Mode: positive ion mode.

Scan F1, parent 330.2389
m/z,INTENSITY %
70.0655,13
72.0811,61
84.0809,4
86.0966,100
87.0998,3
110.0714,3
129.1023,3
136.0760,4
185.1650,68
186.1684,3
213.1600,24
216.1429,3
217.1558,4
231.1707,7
Fragment formulas: 213.1600 C11H21N2O2+, 185.1650 C10H21N2O+, 86.0966 C5H12N+, 72.0811 C4H10N+. Likely formula C16H31N3O4 ([M+H]+, ion C16H32N3O4+). Confidence 1.00. tR 138 s.
Chance of each structure for C16H31N3O4 [M+H]+: Leu-Val-Val, CC(C)CC(N)C(=O)NC(C(=O)NC(C(=O)O)C(C)C)C(C)C 0.11; Ile-Val-Val, CCC(C)C(N)C(=O)NC(C(=O)NC(C(=O)O)C(C)C)C(C)C 0.05; Val-Ile-Val, CCC(C)C(NC(=O)C(N)C(C)C)C(=O)NC(C(=O)O)C(C)C 0.05; Val-Leu-Val, CC(C)CC(NC(=O)C(N)C(C)C)C(=O)NC(C(=O)O)C(C)C 0.03; something else 0.76

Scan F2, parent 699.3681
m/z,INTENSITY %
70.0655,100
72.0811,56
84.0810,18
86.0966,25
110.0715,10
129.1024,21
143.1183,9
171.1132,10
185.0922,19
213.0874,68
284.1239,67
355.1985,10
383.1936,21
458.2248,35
Assigned ions: 284.1239 C12H18N3O5+, 213.0874 C9H13N2O4+, 72.0811 C4H10N+, 70.0655 C4H8N+. Likely formula C30H50N8O11 ([M+H]+, ion C30H51N8O11+). Confidence 0.84. tR 139 s.

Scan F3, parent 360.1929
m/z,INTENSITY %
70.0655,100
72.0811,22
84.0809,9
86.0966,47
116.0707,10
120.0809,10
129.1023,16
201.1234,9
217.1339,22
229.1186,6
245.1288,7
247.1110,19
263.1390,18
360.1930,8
Peaks explained: 217.1339 C13H17N2O+, 86.0966 C5H12N+, 70.0655 C4H8N+. Likely formula C19H25N3O4 ([M+H]+, ion C19H26N3O4+). Confidence 0.88. tR 139 s.
Chance of each structure for C19H25N3O4 [M+H]+: Pro-Phe-Pro, O=C(NC(Cc1ccccc1)C(=O)N1CCCC1C(=O)O)C1CCCN1 0.49; Phe-Pro-Pro, NC(Cc1ccccc1)C(=O)N1CCCC1C(=O)N1CCCC1C(=O)O 0.06; something else 0.45

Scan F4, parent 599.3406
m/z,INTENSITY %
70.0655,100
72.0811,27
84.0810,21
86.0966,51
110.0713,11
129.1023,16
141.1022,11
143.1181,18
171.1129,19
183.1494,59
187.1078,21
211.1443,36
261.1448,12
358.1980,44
Main product ions: 183.1494 C10H19N2O+, 86.0966 C5H12N+, 70.0655 C4H8N+. Tentative composition C27H47N6O9+. Confidence 0.67. tR 140 s.

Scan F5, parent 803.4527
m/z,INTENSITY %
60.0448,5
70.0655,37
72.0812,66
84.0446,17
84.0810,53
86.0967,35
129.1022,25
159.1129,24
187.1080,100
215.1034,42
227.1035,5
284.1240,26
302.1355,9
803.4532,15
Small ions: 159.1129 C7H15N2O2+, 86.0967 C5H12N+, 84.0810 C5H10N+, 72.0812 C4H10N+, 70.0655 C4H8N+. tR 140 s.

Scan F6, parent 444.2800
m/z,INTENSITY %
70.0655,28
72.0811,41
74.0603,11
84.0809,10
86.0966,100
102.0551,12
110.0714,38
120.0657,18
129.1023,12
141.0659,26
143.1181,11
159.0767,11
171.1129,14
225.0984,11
Assigned ions: 86.0966 C5H12N+, 72.0811 C4H10N+. Likely formula C20H37N5O6 ([M+H]+, ion C20H38N5O6+). Confidence 0.88. tR 140 s.

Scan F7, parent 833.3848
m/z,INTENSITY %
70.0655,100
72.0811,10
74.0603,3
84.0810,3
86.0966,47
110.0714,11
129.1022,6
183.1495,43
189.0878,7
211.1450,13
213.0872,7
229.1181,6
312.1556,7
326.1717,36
Small ions: 110.0714 C5H8N3+, 86.0966 C5H12N+, 72.0811 C4H10N+, 70.0655 C4H8N+. tR 141 s.

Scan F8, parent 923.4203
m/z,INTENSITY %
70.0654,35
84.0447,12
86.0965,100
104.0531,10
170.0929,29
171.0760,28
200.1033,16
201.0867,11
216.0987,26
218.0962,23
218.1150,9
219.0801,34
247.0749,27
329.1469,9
Small ions: 171.0760 C7H11N2O3+, 86.0965 C5H12N+, 84.0447 C4H6NO+, 70.0654 C4H8N+. tR 141 s.

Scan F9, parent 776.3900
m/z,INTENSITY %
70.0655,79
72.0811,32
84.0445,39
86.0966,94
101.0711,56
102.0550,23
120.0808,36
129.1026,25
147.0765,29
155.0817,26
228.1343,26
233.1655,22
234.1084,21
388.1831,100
Small ions: 120.0808 C8H10N+, 101.0711 C4H9N2O+, 86.0966 C5H12N+, 84.0445 C4H6NO+, 70.0655 C4H8N+. tR 141 s.

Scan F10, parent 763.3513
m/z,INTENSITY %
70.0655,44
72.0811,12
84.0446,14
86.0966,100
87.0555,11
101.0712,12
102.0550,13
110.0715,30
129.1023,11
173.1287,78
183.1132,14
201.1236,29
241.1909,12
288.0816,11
Tentative composition C31H52N10NaO9S+. Another ion of the same compound would help confirm this. Confidence 0.66. tR 142 s.

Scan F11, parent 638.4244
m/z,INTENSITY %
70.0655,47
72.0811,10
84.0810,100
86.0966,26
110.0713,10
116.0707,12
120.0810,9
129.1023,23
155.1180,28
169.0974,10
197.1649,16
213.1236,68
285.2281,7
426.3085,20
Fragment formulas: 426.3085 C21H40N5O4+, 213.1236 C10H17N2O3+, 155.1180 C8H15N2O+, 86.0966 C5H12N+, 84.0810 C5H10N+, 70.0655 C4H8N+. Likely formula C31H55N7O7 ([M+H]+, ion C31H56N7O7+). Likely class: Polypeptides. Confidence 0.89. tR 143 s.

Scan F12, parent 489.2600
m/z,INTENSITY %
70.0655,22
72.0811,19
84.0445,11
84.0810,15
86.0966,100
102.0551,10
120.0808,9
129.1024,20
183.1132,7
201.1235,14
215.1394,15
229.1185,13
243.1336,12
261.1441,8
Ranked ion formulas (unconfirmed): C26H37N2O7+, score 0.61. Assuming C26H37N2O7+: assigned ions: 215.1394 C10H19N2O3+, 86.0966 C5H12N+, 72.0811 C4H10N+, 70.0655 C4H8N+. tR 143 s.

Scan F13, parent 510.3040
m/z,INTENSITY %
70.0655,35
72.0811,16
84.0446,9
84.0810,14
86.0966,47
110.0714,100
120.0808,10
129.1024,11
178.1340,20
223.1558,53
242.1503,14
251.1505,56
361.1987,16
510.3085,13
Fragments: 251.1505 C12H19N4O2+, 223.1558 C11H19N4O+, 110.0714 C5H8N3+. Likely formula C23H39N7O6 ([M+H]+, ion C23H40N7O6+). Confidence 0.76. tR 144 s.

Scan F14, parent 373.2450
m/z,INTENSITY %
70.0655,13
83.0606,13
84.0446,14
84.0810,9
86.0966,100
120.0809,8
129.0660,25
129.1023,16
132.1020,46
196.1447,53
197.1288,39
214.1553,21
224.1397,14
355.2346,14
Losses from the precursor: H2O to 355.2346. Main product ions: 197.1288 C10H17N2O2+, 196.1447 C10H18N3O+, 132.1020 C6H14NO2+, 86.0966 C5H12N+. Tentatively Gln-Leu-Ile, CCC(C)C(NC(=O)C(CC(C)C)NC(=O)C(N)CCC(N)=O)C(=O)O or a related isomer (C17H32N4O5, [M+H]+). Confidence 0.52. tR 144 s.
Chance of each structure for C17H32N4O5 [M+H]+: Gln-Ile-Leu, CCC(C)C(NC(=O)C(N)CCC(N)=O)C(=O)NC(CC(C)C)C(=O)O 0.08; Gln-Leu-Ile, CCC(C)C(NC(=O)C(CC(C)C)NC(=O)C(N)CCC(N)=O)C(=O)O 0.05; Gln-Leu-Leu, CC(C)CC(NC(=O)C(CC(C)C)NC(=O)C(N)CCC(N)=O)C(=O)O 0.05; something else 0.82

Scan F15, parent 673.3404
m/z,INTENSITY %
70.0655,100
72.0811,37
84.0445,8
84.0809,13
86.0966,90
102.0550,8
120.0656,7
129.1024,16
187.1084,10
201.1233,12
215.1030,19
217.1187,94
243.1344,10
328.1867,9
Tentative composition C29H49N6O12+. Confidence 0.69. tR 144 s.

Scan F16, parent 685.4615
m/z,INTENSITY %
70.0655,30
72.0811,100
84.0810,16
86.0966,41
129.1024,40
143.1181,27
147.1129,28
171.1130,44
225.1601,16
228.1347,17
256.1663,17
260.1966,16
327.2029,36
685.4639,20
Fragments: 171.1130 C8H15N2O2+, 86.0966 C5H12N+, 72.0811 C4H10N+, 70.0655 C4H8N+. Likely formula C32H60N8O8 ([M+H]+, ion C32H61N8O8+). Confidence 0.82. tR 145 s.

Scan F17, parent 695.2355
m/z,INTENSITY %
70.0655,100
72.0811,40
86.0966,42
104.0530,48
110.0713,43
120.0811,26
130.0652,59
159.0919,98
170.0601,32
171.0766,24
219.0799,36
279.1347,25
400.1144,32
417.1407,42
Main product ions: 159.0919 C10H11N2+, 130.0652 C9H8N+, 70.0655 C4H8N+. Likely formula C29H38N6O12S ([M+H]+, ion C29H39N6O12S+). Confidence 0.90. tR 145 s.
Chance of each structure for C29H38N6O12S [M+H]+: CSCCC(NC(=O)C(CC(=O)O)NC(=O)C(CC(=O)O)NC(=O)C(N)Cc1c[nH]c2ccccc12)C(=O)NC(CCC(=O)O)C(=O)O (in silico) 0.23; something else 0.77

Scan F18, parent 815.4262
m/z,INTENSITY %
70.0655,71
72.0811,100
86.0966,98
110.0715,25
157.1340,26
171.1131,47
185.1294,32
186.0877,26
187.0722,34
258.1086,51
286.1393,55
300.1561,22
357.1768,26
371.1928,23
Small ions: 171.1131 C8H15N2O2+, 157.1340 C8H17N2O+, 86.0966 C5H12N+, 72.0811 C4H10N+, 70.0655 C4H8N+. tR 146 s.

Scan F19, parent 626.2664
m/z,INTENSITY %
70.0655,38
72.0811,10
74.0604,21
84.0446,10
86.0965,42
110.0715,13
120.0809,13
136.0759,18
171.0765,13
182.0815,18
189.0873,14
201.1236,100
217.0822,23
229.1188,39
Fragment formulas: 201.1236 C9H17N2O3+, 86.0965 C5H12N+. Tentatively CC(C)CC(NC(=O)C(N)CC(=O)O)C(=O)NC(C(=O)NC(CC(=O)O)C(=O)NC(Cc1ccc(O)cc1)C(=O)O)C(C)O or a related isomer (C27H39N5O12, [M+H]+). Likely class: Polypeptides. Confidence 0.52. tR 146 s.
Chance of each structure for C27H39N5O12 [M+H]+: CC(C)CC(NC(=O)C(N)CC(=O)O)C(=O)NC(C(=O)NC(CC(=O)O)C(=O)NC(Cc1ccc(O)cc1)C(=O)O)C(C)O 0.52; something else 0.48

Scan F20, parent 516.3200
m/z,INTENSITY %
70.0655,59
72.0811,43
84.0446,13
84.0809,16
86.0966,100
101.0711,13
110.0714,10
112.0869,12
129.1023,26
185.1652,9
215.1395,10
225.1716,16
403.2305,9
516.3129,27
Small ions: 86.0966 C5H12N+, 84.0809 C5H10N+, 84.0446 C4H6NO+, 72.0811 C4H10N+, 70.0655 C4H8N+. tR 146 s.

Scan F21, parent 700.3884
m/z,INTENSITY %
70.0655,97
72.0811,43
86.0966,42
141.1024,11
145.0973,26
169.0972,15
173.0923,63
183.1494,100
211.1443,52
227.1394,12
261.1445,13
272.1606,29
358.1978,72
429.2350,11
Likely formula C31H53N7O11 ([M+H]+, ion C31H54N7O11+). Confidence 0.79. tR 147 s.
Chance of each structure for C31H53N7O11 [M+H]+: CC(C)CC(NC(=O)C1CCCN1C(=O)C(C)NC(=O)C(NC(=O)C(C)NC(=O)C(N)C(C)O)C(C)C)C(=O)NC(CCC(=O)O)C(=O)O (in silico) 0.13; something else 0.87

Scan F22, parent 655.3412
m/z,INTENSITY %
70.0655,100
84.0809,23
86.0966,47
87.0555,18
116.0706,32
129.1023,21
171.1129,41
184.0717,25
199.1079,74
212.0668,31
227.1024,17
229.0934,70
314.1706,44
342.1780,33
Fragments: 314.1706 C14H24N3O5+, 229.0934 C8H13N4O4+, 199.1079 C9H15N2O3+, 171.1129 C8H15N2O2+, 86.0966 C5H12N+, 70.0655 C4H8N+. Tentative composition C28H47N8O10+. Confidence 0.75. tR 148 s.

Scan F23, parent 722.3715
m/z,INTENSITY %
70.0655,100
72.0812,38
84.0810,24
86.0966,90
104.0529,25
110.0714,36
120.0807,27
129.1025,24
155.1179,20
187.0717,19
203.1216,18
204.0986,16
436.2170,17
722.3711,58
Tentative composition C31H53N7NaO11+. Another ion of the same compound would help confirm this. Confidence 0.69. tR 148 s.

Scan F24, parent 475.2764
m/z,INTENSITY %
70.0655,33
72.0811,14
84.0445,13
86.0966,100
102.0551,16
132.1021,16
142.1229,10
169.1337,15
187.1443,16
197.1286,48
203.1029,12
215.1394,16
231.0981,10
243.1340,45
Fragments: 243.1340 C11H19N2O4+, 197.1286 C10H17N2O2+, 86.0966 C5H12N+, 70.0655 C4H8N+. Likely formula C21H38N4O8 ([M+H]+, ion C21H39N4O8+). Confidence 0.86. tR 148 s.

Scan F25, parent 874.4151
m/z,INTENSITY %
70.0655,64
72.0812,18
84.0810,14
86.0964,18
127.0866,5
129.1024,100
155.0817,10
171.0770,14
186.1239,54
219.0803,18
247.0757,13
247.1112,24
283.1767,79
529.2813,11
Small ions: 171.0770 C7H11N2O3+, 86.0964 C5H12N+, 84.0810 C5H10N+, 72.0812 C4H10N+, 70.0655 C4H8N+. tR 149 s.

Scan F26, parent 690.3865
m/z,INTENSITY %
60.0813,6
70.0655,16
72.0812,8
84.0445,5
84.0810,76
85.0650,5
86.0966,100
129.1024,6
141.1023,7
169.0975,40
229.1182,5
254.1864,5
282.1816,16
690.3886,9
Small ions: 169.0975 C8H13N2O2+, 86.0966 C5H12N+, 84.0810 C5H10N+, 72.0812 C4H10N+, 70.0655 C4H8N+. tR 149 s.

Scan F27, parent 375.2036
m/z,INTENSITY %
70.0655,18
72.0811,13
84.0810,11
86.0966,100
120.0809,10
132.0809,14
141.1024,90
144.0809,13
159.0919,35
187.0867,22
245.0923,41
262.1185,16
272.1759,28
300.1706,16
Peaks explained: 245.0923 C13H13N2O3+, 141.1024 C7H13N2O+, 86.0966 C5H12N+. Tentatively CCC(C)C(N)C(=O)NC(Cc1c[nH]c2ccccc12)C(=O)NCC(=O)O or a related isomer (C19H26N4O4, [M+H]+). Likely class: Polypeptides. Confidence 0.52. tR 150 s.
Chance of each structure for C19H26N4O4 [M+H]+: CC(C)CC(N)C(=O)NC(Cc1c[nH]c2ccccc12)C(=O)NCC(=O)O 0.30; CCC(C)C(N)C(=O)NC(Cc1c[nH]c2ccccc12)C(=O)NCC(=O)O 0.08; something else 0.62

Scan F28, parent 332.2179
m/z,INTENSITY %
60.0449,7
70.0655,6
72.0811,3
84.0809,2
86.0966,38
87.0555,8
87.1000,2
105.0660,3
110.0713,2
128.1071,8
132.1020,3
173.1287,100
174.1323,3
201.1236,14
Fragment formulas: 201.1236 C9H17N2O3+, 173.1287 C8H17N2O2+, 128.1071 C7H14NO+, 87.0555 C3H7N2O+, 86.0966 C5H12N+, 60.0449 C2H6NO+. Tentatively Ser-Ile-Leu, CCC(C)C(NC(=O)C(N)CO)C(=O)NC(CC(C)C)C(=O)O or a related isomer (C15H29N3O5, [M+H]+). Likely class: Carboxylic acids and derivatives. Confidence 0.51. tR 150 s.
Chance of each structure for C15H29N3O5 [M+H]+: Ser-Ile-Ile, CCC(C)C(NC(=O)C(NC(=O)C(N)CO)C(C)CC)C(=O)O 0.16; Ser-Ile-Leu, CCC(C)C(NC(=O)C(N)CO)C(=O)NC(CC(C)C)C(=O)O 0.10; Ser-Leu-Leu, CC(C)CC(NC(=O)C(CC(C)C)NC(=O)C(N)CO)C(=O)O 0.04; Ser-Leu-Ile, CCC(C)C(NC(=O)C(CC(C)C)NC(=O)C(N)CO)C(=O)O 0.04; something else 0.66

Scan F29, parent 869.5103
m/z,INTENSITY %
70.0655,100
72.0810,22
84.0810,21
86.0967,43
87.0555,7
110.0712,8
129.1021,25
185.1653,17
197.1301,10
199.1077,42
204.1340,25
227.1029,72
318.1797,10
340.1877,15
Fragment formulas: 227.1029 C10H15N2O4+, 70.0655 C4H8N+. Tentative composition C39H69N10O12+. Confidence 0.78. tR 151 s.

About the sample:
Organism: Mus musculus
Mass spectrometer: Q Exactive
Study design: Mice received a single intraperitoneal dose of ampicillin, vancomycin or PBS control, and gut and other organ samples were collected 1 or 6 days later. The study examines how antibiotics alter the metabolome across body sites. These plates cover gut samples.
Material: duodenum
Method: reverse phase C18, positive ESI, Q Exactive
Extract: methanol-water (1:1)
Dataset: ABX 3D Mouse Plates 1-16
Accession: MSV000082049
